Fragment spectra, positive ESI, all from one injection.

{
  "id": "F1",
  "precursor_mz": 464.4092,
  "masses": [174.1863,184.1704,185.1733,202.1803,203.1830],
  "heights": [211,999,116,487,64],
  "ann": ["C10H24NO+","C11H22NO+","","C11H24NO2+",""]
}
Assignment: Tentative composition C29H54NO3+. Elutes at 7.8 min.

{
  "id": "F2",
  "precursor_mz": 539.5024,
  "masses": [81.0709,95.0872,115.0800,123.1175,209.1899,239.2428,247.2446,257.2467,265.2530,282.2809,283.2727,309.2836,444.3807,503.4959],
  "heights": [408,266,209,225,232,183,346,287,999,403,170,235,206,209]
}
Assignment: Tentative composition C34H67O4+. Some main peaks are unassigned, so the spectrum may be mixed. Elutes at 9.9 min.

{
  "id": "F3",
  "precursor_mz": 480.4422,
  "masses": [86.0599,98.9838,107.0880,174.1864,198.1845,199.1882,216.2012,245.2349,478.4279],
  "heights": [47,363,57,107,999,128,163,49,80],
  "ann": ["C4H8NO+","","","C10H24NO+","C12H24NO+","","","",""]
}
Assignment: Likely the lipid Cer 30:2;O2 (C30H57NO3, [M+H]+). Elutes at 8.4 min.

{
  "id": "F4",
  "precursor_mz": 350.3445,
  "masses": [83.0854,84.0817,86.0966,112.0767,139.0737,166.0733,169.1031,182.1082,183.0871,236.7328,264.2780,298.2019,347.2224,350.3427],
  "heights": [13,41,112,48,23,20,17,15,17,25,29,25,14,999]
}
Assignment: Small ions: 112.0767 C6H10NO+, 86.0966 C5H12N+, 84.0817 C5H10N+, 83.0854 C6H11+. Commonly read as 86.0966 (leucine or isoleucine immonium), 84.0817 (lysine or pipecolate immonium), though other structures fit. No confident formula. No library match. Elutes at 7.9 min.

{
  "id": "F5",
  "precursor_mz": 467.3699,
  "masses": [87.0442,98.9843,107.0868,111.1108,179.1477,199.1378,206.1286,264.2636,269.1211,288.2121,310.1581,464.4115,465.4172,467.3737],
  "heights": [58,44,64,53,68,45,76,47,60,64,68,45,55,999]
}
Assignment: Tentative composition C26H52NaO5+. This ion alone may not settle the call. Elutes at 7.6 min.

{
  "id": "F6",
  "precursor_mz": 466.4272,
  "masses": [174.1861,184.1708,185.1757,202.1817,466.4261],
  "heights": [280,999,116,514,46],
  "ann": ["C10H24NO+","C11H22NO+","","C11H24NO2+","C29H56NO3+ (precursor)"]
}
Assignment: Tentative composition C29H56NO3+. Elutes at 8.2 min.

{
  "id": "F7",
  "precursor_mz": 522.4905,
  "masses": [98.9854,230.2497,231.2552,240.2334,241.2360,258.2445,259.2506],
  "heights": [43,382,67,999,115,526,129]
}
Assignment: Candidate ion formulas, none certain: C33H64NO3+ 0.50. The first would be C33H63NO3 as [M+H]+. If C33H64NO3+: peaks explained: 258.2445 C15H32NO2+, 240.2334 C15H30NO+, 230.2497 C14H32NO+. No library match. Elutes at 9.3 min.

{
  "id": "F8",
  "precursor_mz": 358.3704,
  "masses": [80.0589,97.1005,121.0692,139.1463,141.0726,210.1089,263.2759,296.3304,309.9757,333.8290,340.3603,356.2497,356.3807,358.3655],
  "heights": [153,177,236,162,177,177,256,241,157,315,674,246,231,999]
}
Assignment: Neutral losses: H2O to 340.3603. Small ions: 97.1005 C7H13+. No confident formula. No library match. Elutes at 11.6 min.

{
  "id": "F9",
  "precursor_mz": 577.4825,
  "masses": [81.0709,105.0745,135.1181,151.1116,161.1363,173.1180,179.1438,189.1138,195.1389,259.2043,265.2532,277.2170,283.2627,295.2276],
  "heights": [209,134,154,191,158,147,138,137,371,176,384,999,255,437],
  "ann": ["C6H9+","","C10H15+","C10H15O+","","C9H17O3+","C12H19O+","","C12H19O2+","","C18H33O+","C18H29O2+","C18H35O2+","C18H31O3+"]
}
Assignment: Tentative composition C36H65O5+. Elutes at 7.8 min.

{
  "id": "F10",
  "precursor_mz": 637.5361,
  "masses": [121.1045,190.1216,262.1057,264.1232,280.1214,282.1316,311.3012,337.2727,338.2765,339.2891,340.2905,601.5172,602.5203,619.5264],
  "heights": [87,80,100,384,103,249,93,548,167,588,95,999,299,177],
  "ann": ["","","","","","","","C21H37O3+","","C21H39O3+","","C39H69O4+","",""]
}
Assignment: Tentative composition C39H73O6+. A better scan would help confirm this. Elutes at 8.4 min.

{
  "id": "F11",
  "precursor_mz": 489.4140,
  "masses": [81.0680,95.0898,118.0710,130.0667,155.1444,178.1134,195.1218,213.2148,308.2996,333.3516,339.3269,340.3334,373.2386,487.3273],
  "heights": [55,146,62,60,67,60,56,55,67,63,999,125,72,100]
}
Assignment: Candidate ion formulas, none certain: C28H57O6+ 0.17. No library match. Elutes at 7.5 min.

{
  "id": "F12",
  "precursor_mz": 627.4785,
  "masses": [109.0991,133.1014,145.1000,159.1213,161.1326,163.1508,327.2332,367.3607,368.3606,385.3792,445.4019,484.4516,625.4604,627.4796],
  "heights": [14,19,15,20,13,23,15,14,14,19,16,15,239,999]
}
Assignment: Tentative composition C34H68NaO8+. This ion alone may not settle the call. Elutes at 7.9 min.

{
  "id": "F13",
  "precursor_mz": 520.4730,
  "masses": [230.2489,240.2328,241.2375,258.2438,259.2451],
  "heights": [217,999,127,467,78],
  "ann": ["C14H32NO+","C15H30NO+","","C15H32NO2+",""]
}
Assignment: Tentative composition C33H62NO3+. Elutes at 8.8 min.

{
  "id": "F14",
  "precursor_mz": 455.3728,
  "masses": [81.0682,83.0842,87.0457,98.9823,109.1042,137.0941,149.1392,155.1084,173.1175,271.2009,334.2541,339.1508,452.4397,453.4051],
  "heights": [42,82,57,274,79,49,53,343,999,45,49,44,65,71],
  "ann": ["","","","","","","","","C9H17O3+","","","","",""]
}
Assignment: Tentative composition C27H51O5+. Elutes at 7.9 min.

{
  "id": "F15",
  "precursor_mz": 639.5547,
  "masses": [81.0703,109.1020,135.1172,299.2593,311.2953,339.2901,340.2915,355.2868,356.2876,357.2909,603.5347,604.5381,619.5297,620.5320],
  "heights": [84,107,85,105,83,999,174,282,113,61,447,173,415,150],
  "ann": ["C6H9+","C8H13+","C10H15+","C18H35O3+","C20H39O2+","C21H39O3+","","C21H39O4+","","","C39H71O4+","","",""]
}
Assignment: Tentative composition C39H75O6+. Elutes at 8.8 min.

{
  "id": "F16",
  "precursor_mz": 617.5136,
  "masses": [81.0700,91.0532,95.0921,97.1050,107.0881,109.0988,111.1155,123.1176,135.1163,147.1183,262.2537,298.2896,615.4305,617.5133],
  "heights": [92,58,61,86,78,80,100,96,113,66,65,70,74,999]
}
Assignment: Tentative composition C39H69O5+. Elutes at 8.5 min.

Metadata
Sample origin: Homo sapiens
MS platform: maXis
Method: RP C18 LC-MS/MS positive, maXis qTOF
Extract: 90% ethanol
Material: feces (swab extract)
Data set: AMG 500 antibiotics 09222016
Tags: Fecal, American Gut, antibiotic
